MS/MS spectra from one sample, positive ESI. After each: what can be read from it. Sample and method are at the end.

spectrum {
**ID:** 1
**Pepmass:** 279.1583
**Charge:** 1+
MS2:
149.023 <10000> C8H5O3+
80.948 <2490>
219.057 <1267>
57.070 <944> C4H9+
90.977 <303>
}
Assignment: C16H23O4+; most likely C16H22O4 as [M+H]+. No structure assigned. Likely class: Benzene and substituted derivatives. (p = 0.94). RT 5.6 min.
Chance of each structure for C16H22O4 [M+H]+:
Dibutyl phthalate, CCCCOC(=O)c1ccccc1C(=O)OCCCC (0.30)
Diisobutyl phthalate, CC(C)COC(=O)c1ccccc1C(=O)OCC(C)C (0.08)
something else (0.62)

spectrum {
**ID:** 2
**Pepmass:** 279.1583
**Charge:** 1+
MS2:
149.023 <10000> C8H5O3+
80.948 <1930>
57.070 <981> C4H9+
279.156 <347> C16H23O4+ precursor
150.027 <308>
71.086 <303>
}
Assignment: C16H23O4+; most likely C16H22O4 as [M+H]+. No structure assigned. Likely class: Benzene and substituted derivatives. (p = 0.99). RT 4.2 min.
Chance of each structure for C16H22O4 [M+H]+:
Dibutyl phthalate, CCCCOC(=O)c1ccccc1C(=O)OCCCC (0.30)
Diisobutyl phthalate, CC(C)COC(=O)c1ccccc1C(=O)OCC(C)C (0.06)
something else (0.64)

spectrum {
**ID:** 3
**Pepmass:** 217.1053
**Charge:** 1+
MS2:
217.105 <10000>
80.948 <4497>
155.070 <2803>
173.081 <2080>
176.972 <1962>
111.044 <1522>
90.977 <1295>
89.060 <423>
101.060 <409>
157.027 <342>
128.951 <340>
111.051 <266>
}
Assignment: Ion formula probably C9H14N4NaO+. The call may need more than this one scan. RT 4.7 min.

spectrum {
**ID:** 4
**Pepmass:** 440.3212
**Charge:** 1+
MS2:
59.050 <10000> C3H7O+
115.075 <5273> C6H11O2+
117.091 <3398> C6H13O2+
90.977 <2664>
158.965 <1462>
57.034 <618> C3H5O+
175.133 <577> C9H19O3+
97.065 <500> C6H9O+
264.888 <479>
301.339 <447>
}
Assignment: C21H46NO8+; most likely C21H42O8 as [M+NH4]+. No structure assigned. (p = 0.78). RT 4.3 min.

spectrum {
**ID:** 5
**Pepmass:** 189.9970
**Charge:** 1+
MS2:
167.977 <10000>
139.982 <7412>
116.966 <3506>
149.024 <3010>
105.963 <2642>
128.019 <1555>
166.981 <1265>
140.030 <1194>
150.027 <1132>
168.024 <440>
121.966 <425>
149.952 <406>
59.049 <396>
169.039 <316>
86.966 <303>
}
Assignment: Likely inorganic or metal-containing ion. (p = 0.80). RT 4.6 min.

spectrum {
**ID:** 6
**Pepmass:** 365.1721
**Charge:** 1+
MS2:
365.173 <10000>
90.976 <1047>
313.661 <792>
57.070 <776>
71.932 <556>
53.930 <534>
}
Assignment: Ion formula probably C18H30KO5+. This ion alone may not settle the call. RT 5.2 min.

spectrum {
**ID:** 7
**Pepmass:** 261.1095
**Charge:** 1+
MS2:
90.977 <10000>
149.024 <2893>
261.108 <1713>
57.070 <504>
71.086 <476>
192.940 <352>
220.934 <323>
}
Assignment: Likely inorganic or metal-containing ion. (p = 0.80). RT 5.4 min.

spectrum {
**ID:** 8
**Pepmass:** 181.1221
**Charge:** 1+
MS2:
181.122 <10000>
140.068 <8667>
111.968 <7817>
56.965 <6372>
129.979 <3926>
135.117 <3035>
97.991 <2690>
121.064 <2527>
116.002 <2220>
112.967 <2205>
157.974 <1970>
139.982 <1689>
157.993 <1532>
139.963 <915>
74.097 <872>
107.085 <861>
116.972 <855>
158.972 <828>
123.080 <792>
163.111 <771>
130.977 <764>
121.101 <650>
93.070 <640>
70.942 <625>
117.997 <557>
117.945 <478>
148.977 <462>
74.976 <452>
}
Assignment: Ion formula probably C11H17O2+. The call may need more than this one scan. Much of the strong signal is not assigned to this ion. RT 4.4 min.

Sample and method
Acquired on: Q Exactive
Method: C18 RP UHPLC positive, Q Exactive
Run type: blank
Project: Neurogerm Core buffer-stored samples.
